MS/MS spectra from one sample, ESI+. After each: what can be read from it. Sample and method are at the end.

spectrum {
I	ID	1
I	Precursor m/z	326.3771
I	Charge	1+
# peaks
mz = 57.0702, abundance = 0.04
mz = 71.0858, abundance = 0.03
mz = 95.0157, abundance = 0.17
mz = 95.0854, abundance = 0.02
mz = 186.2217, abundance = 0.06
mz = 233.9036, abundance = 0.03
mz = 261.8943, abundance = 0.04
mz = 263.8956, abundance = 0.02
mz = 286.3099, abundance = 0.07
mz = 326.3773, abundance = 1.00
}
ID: Tentative composition C22H48N+. This spectrum alone may not be enough to confirm it. Retention 5.2 min.

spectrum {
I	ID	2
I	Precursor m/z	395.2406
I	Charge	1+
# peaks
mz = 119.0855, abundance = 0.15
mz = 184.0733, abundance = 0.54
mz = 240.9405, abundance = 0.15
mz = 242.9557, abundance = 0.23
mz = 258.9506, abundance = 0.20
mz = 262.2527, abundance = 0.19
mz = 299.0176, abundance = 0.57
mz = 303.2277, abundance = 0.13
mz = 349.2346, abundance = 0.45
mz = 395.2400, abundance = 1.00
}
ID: Mass differences fit CH2O2 to 349.2346. Retention 5.2 min.

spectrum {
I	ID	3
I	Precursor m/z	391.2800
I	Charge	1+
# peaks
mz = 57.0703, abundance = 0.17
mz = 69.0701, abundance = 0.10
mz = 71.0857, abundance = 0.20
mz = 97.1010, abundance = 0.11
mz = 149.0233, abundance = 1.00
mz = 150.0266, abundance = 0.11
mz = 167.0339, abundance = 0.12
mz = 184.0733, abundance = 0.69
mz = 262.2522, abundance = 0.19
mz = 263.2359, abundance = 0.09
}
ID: Unassigned. Retention 5.2 min.

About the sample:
Instrument: Q Exactive
Method: C18 RP-UHPLC, positive mode, Q Exactive
Run type: blank
Study: ONR HumanStudy
Repository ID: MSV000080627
